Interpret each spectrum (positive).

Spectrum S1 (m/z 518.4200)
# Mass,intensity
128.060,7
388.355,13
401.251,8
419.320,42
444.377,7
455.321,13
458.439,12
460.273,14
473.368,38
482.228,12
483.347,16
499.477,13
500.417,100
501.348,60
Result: Tentative composition C32H56NO4+. Some main peaks are unassigned, so the spectrum may be mixed. RT = 4575 s

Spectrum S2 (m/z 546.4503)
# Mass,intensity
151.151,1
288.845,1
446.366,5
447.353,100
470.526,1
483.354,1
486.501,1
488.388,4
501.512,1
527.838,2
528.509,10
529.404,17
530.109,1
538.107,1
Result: Tentative composition C34H60NO4+. This scan alone may not settle the call. RT = 4576 s

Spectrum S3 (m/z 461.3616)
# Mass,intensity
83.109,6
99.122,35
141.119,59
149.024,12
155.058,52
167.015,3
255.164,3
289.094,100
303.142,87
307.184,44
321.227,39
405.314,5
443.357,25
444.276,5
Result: Composition C29H49O4+; not identified further. This scan alone may not settle the call. Some main peaks are unassigned, so the spectrum may be mixed. RT = 4577 s

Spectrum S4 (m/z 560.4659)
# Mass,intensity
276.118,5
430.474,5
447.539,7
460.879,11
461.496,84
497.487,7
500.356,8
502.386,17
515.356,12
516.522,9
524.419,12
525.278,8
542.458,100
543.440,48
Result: Tentative composition C35H62NO4+. Estimated probability 0.80. RT = 4580 s.
Annotated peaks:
- 542.458 = C35H60NO3+ (H2O lost)
- 543.440 = C35H59O4+ (NH3 lost)

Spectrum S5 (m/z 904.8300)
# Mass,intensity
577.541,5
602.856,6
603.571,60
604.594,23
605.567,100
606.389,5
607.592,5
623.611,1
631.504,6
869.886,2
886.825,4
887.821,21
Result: Composition C57H110NO6+; not identified further. This scan alone may not settle the call. RT = 4584 s

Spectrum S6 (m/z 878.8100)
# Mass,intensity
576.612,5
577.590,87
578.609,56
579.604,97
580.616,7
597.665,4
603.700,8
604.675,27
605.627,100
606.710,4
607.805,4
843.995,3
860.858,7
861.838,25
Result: Composition C55H108NO6+; not identified further. This scan alone may not settle the call. RT = 4585 s

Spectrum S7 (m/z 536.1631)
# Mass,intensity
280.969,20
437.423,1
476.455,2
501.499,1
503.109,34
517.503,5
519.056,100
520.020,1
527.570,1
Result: Likely siloxane background ion. This scan alone may not settle the call. Estimated probability 0.93. RT = 4596 s

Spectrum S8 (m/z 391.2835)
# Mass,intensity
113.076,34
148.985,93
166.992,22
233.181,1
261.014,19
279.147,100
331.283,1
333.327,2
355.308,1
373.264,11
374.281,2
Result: Tentative composition C24H39O4+. This scan alone may not settle the call. Some main peaks are unassigned, so the spectrum may be mixed. RT = 4600 s

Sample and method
Organism: Mus musculus
Instrument: LTQ Orbitrap Velos
Method: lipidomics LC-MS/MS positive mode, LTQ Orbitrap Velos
Treatment: mock infection (PBS)
Material: lung
Time: 1 days
Title: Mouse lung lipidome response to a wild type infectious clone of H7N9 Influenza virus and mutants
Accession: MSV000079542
